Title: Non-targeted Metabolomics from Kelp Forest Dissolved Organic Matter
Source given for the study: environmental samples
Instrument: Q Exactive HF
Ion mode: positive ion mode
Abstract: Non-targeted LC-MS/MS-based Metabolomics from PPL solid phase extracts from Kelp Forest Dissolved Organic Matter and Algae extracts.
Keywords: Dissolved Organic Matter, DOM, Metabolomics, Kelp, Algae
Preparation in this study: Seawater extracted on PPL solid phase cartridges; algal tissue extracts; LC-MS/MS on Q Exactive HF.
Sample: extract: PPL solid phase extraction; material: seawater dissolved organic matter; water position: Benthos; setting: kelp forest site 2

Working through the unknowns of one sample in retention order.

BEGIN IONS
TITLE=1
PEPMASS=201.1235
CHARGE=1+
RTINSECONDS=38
201.1250 999 precursor
186.0340 751
70.0657 481 C4H8N+
186.1001 188
141.0484 165
98.9846 138
156.1023 130 C8H14NO2+
130.0866 130 C6H12NO2+
93.0704 116 C7H9+
84.0815 116 C5H10N+
95.0609 113 C5H7N2+
171.0119 108
139.0737 106
184.0970 104 C9H14NO3+
83.0608 103 C4H7N2+
97.0762 102 C5H9N2+
84.0450 100 C4H6NO+
114.0917 98 C6H12NO+
END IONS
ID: Best ion formula, uncertain: C9H17N2O3+.

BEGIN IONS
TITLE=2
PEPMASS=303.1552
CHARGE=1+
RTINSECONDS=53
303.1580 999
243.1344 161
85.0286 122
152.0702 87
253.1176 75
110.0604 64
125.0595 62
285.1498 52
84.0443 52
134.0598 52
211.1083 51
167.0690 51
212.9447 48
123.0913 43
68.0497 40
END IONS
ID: Mass differences fit C2H4O2 to 243.1344, C6H12O6 to 123.0913. Small ions: 110.0604 C6H8NO+, 85.0286 C4H5O2+, 84.0443 C4H6NO+, 68.0497 C4H6N+. Possible markers: 84.0443 (glutamate or glutamine fragment). No formula scored well. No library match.

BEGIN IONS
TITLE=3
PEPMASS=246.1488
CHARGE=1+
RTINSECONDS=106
246.1490 999 precursor
85.0290 155 C4H5O2+
84.0447 67 C4H6NO+
198.0697 45
126.0546 44 C6H8NO2+
128.0709 37 C6H10NO2+
83.0494 30 C5H7O+
111.0442 30 C6H7O2+
98.0604 29 C5H8NO+
172.0977 27
86.0966 24 C5H12N+
228.0652 22
142.0864 21 C7H12NO2+
200.1093 21
187.0964 21
140.0712 21 C7H10NO2+
125.0601 20 C7H9O2+
99.0444 20 C5H7O2+
END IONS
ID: Best ion formula, uncertain: C15H20NO2+.
